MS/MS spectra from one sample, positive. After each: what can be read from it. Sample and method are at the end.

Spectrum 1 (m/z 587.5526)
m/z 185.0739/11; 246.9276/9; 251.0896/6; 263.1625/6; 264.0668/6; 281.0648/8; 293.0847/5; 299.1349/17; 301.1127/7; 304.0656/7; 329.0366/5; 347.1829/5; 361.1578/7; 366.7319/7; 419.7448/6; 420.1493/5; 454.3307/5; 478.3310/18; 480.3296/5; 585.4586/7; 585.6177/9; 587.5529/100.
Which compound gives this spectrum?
Ion formula probably C36H72N2NaO2+. This ion alone may not settle the call. It comes off at 5.1 min.

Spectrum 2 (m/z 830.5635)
m/z 141.0658/12; 184.0708/93; 339.2768/13; 367.1918/12; 475.7610/17; 513.2183/13; 625.5032/22; 626.5284/14; 645.4821/24; 646.5059/16; 647.5016/49; 666.7787/12; 716.5240/12; 756.1273/12; 769.4700/27; 771.4797/26; 772.4910/18 [C42H72NNaO8P+ (C4H10 lost)]; 773.4930/17; 796.4810/14; 828.4404/16; 828.5444/79; 830.5735/100 [C46H82NNaO8P+ precursor].
What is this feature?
Ion formula probably C46H82NNaO8P+. This scan alone may not settle the call. (p = 0.75). It comes off at 5.1 min.

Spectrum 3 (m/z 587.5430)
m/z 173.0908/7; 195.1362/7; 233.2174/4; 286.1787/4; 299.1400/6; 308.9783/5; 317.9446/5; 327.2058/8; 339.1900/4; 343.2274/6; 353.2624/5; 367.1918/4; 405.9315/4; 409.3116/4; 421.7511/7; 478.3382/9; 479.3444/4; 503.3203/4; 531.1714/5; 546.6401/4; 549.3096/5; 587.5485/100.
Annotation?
Ion formula probably C36H72N2NaO2+. This ion alone may not settle the call. It comes off at 5.1 min.

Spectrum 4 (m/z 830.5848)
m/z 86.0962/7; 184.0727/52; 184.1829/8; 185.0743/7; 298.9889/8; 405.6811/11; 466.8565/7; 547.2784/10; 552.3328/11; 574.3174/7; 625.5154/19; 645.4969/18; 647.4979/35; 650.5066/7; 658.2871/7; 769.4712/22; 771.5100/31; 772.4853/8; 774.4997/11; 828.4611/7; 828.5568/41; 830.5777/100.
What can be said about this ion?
Losses from the precursor: C3H9N to 771.5100. Low-mass fragments fit 86.0962 C5H12N+. It comes off at 5.2 min.

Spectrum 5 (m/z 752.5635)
m/z 81.0696/9 [C6H9+]; 119.0858/9 [C9H11+]; 123.1166/10 [C9H15+]; 133.0995/9 [C10H13+]; 143.0834/10; 184.0715/100 [C5H15NO4P+]; 203.1736/22; 294.9197/8; 361.2692/60; 362.2770/31; 364.2663/17; 364.2949/10 [C19H43NO3P+]; 365.2578/9; 393.2968/10 [C24H41O4+]; 418.2434/8; 565.9142/10; 611.5410/13 [C41H71O3+]; 612.5560/11; 613.5484/11; 692.4939/16 [C40H71NO6P+ (C3H8O lost)]; 693.5169/11 [C41H74O6P+ (C2H5NO lost)]; 752.5726/34.
What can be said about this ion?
Ion formula probably C43H79NO7P+. (p = 0.58). It comes off at 5.3 min.

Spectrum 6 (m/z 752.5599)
m/z 75.9189/12; 123.1122/8; 138.9057/9; 184.0726/100 [C5H15NO4P+]; 205.1998/10; 266.2842/8 [C18H36N+]; 269.2261/16 [C20H29+]; 291.0838/9; 361.1635/9; 361.2715/90 [C23H37O3+]; 362.2743/19; 389.2988/12; 390.3966/10; 392.2932/52; 462.9020/11; 475.4111/8; 479.3285/18 [C28H48O4P+]; 611.5356/24; 612.5435/18 [C37H75NO3P+]; 692.5172/11; 750.5347/13; 752.5587/50 [C43H79NO7P+ precursor].
Best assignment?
Ion formula probably C43H79NO7P+. (p = 0.83). It comes off at 5.3 min.

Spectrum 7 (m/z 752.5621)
m/z 145.1002/7 [C11H13+]; 184.0705/39; 203.1748/17; 269.2234/7 [C20H29+]; 294.3223/11; 308.3040/12; 358.3033/7; 359.2547/7 [C23H35O3+]; 361.2704/100 [C23H37O3+]; 362.2761/16; 363.1612/7; 363.2830/16; 389.3133/11; 392.2925/16; 478.3334/10 [C24H49NO6P+]; 479.0941/9; 484.2820/11 [C25H43NO6P+]; 609.5180/12; 611.5353/25; 612.5427/9 [C37H75NO3P+]; 692.5158/15; 752.5670/30 [C43H79NO7P+ precursor].
What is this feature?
Ion formula probably C43H79NO7P+. Class: Glycerophospholipids. (p = 0.75). It comes off at 5.3 min.

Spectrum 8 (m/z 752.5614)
m/z 117.0677/19; 184.0717/100 [C5H15NO4P+]; 203.1772/13 [C15H23+]; 222.2202/9 [C15H28N+]; 294.3136/10 [C20H40N+]; 361.2720/67 [C23H37O3+]; 362.2749/56; 363.2926/10; 389.3053/19 [C25H41O3+]; 392.2930/46; 393.2899/12; 478.3347/15 [C24H49NO6P+]; 480.3424/10 [C24H51NO6P+]; 485.2842/10; 568.5037/10; 611.5380/38 [C41H71O3+]; 612.5478/19 [C37H75NO3P+]; 613.5562/10 [C41H73O3+]; 692.5018/9 [C40H71NO6P+ (C3H8O lost)]; 693.4948/12; 750.5467/12; 752.5648/50 [C43H79NO7P+ precursor].
Which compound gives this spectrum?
Ion formula probably C43H79NO7P+. Class: Glycerophospholipids. (p = 0.82). It comes off at 5.3 min.

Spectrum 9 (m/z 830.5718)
m/z 146.9799/10; 156.9881/4; 177.1584/4; 184.0733/74; 329.2363/5; 394.9171/4; 424.7385/6; 498.9070/4; 599.0398/4; 625.5067/6; 645.4795/14; 646.4931/6; 647.5037/25; 648.5027/4; 652.5844/4; 769.4754/10; 771.5028/19 [C43H73NaO8P+ (C3H9N lost)]; 772.5011/10; 775.5568/4; 828.4911/4; 828.5521/19; 830.5682/100 [C46H82NNaO8P+ precursor].
Annotation?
Ion formula C46H82NNaO8P+; adduct and structure open. This scan alone may not settle the call. (p = 0.92). It comes off at 5.4 min.

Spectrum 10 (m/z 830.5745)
m/z 86.0940/8; 146.9816/13 [C2H5NaO4P+]; 184.0719/100; 185.0727/5; 326.1968/6; 386.2858/5; 505.3214/7; 621.4778/5; 625.5217/9; 645.4762/8; 647.5042/20; 648.5016/21; 741.8864/5; 771.4954/18 [C43H73NaO8P+ (C3H9N lost)]; 772.5074/17; 786.9980/4; 806.5445/5; 811.2632/4; 828.5485/26; 828.6013/7; 828.7917/5; 830.5622/92 [C46H82NNaO8P+ precursor].
Annotation?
Ion formula C46H82NNaO8P+; adduct and structure open. This scan alone may not settle the call. (p = 0.92). It comes off at 5.4 min.

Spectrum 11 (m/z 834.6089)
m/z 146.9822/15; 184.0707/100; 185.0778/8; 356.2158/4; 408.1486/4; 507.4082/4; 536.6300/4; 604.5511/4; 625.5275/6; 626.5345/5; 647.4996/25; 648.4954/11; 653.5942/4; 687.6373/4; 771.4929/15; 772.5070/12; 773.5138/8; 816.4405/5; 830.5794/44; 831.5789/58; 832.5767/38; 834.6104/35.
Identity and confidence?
Ion formula C48H85NO8P+; adduct and structure open. This scan alone may not settle the call. It comes off at 5.4 min.

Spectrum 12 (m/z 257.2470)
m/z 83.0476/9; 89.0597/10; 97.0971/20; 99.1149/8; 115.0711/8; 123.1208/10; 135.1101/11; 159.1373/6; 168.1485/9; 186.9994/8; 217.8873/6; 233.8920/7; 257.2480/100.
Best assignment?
Ion formula C16H33O2+; adduct and structure open. This scan alone may not settle the call. It comes off at 5.4 min.

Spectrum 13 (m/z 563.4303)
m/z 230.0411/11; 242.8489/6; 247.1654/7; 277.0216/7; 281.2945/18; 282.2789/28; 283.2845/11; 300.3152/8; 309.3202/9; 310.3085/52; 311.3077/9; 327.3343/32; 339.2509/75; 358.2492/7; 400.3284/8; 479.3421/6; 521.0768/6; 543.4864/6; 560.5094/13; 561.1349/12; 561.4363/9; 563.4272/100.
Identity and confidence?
Ion formula probably C32H60NaO6+. This scan alone may not settle the call. It comes off at 5.5 min.

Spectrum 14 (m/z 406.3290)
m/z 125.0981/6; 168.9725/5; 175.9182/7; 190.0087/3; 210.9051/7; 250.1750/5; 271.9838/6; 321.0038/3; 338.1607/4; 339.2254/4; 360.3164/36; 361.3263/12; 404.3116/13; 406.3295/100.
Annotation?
Ion formula probably C25H44NO3+. This scan alone may not settle the call. It comes off at 5.5 min.

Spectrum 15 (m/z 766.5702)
m/z 137.0548/5; 146.9803/5; 181.0455/4; 184.0727/100 [C5H15NO4P+]; 186.0792/11; 306.1659/4; 330.2823/4; 341.2933/5; 382.2520/4; 433.3403/4; 498.2670/4; 565.1378/4; 603.5414/4; 610.3131/4; 627.5374/13 [C41H71O4+]; 628.5381/17 [C37H75NO4P+]; 723.3069/4; 723.4849/5; 763.4113/4; 763.5615/6; 764.5555/6; 766.5655/39 [C44H81NO7P+ precursor].
Identity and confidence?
Ion formula probably C44H81NO7P+. (p = 0.80). It comes off at 5.5 min.

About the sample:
Source: Homo sapiens
MS platform: maXis
Preparation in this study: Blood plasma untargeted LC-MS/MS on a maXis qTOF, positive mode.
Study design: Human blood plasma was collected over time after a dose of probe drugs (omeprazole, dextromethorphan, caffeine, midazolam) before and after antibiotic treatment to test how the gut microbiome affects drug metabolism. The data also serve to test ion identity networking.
Run details: time: 060 min after dosing; treatment: probe drugs (omeprazole, dextromethorphan, caffeine, midazolam); material: blood plasma; method: LC-MS/MS positive mode maXis; clinical group: after antibiotics
Title: INN - Drug Metabolism Blood
Repository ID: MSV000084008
